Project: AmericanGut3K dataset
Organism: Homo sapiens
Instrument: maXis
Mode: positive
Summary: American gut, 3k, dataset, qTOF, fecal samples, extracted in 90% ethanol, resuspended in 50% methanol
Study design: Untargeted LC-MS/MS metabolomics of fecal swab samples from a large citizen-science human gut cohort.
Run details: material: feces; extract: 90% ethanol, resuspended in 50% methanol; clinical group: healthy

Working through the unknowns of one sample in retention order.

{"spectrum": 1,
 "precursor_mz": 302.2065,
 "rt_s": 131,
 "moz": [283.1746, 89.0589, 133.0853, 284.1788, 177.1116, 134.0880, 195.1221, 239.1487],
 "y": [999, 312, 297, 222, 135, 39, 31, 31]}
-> Likely magnesium adduct ion: MgC16H31O2Na+. (p = 0.53)

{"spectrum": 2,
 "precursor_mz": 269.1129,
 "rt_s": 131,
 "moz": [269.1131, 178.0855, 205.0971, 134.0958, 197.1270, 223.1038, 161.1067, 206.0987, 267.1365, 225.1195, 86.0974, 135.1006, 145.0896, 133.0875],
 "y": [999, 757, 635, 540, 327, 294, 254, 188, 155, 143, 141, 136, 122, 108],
 "ion": ["C12H17N2O5+ (precursor)", "C10H12NO2+ (C2H5NO3 lost)", "C11H13N2O2+ (CH2O2 + H2O lost)", "C9H12N+", "C10H17N2O2+ (C2O3 lost)", "", "C10H13N2+", "", "", "", "", "", "", "C9H11N+•"]}
-> Likely formula C12H16N2O5 ([M+H]+, ion C12H17N2O5+). (p = 0.73)

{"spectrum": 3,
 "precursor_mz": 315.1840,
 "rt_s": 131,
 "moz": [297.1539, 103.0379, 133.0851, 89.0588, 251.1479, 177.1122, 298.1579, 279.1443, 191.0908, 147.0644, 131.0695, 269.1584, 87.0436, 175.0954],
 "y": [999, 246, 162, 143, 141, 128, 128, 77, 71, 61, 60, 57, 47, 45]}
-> Likely magnesium adduct ion: MgC15H31O3S+. (p = 0.50)

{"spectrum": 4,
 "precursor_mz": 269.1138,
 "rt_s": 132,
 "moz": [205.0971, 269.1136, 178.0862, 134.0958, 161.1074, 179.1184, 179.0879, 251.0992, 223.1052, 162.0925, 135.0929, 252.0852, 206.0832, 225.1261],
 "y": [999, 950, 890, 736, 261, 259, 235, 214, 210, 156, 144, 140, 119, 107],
 "ion": ["C11H13N2O2+ (CH2O2 + H2O lost)", "C12H17N2O5+ (precursor)", "C10H12NO2+ (C2H5NO3 lost)", "C9H12N+", "C10H13N2+", "", "", "", "", "", "", "C12H14NO5+ (NH3 lost)", "", ""]}
-> Ion formula probably C12H17N2O5+. This scan alone may not settle the call. (p = 0.72)

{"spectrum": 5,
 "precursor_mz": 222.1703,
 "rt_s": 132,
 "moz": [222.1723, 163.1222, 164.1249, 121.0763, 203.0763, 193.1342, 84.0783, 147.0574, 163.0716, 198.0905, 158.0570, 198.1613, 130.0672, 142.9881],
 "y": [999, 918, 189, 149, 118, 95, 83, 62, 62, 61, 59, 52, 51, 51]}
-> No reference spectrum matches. No confident formula. Fragments with one fitting formula: 163.1222 C10H15N2+.

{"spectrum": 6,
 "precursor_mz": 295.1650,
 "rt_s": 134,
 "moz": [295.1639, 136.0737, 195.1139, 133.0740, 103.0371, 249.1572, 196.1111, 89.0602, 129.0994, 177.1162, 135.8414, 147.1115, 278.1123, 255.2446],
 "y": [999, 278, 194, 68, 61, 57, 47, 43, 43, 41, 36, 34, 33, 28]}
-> Likely formula C15H22N2O4 ([M+H]+, ion C15H23N2O4+).

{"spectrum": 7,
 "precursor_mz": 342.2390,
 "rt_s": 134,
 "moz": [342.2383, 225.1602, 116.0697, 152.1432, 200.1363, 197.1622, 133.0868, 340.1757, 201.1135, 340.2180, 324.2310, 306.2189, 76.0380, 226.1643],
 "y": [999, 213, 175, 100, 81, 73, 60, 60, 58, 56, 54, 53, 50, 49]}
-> Ion formula probably C17H32N3O4+.

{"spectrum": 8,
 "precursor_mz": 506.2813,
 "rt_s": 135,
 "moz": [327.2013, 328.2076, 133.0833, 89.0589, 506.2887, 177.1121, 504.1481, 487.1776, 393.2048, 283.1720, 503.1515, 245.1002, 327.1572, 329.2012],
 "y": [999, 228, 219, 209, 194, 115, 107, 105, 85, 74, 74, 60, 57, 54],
 "ion": ["C14H31O8+", "", "", "C4H9O2+", "", "C8H17O4+", "", "", "", "", "", "C11H17O6+", "", ""]}
-> Likely formula C20H40O13 ([M+NH4]+, ion C20H44NO13+). This scan alone may not settle the call. (p = 0.81).
Structure candidates for C20H40O13 [M+NH4]+, most likely first: OCCOCCOCCOCCOCCOCCOCCOC1OC(CO)C(O)C(O)C1O (in silico) (0.16); other (0.84)
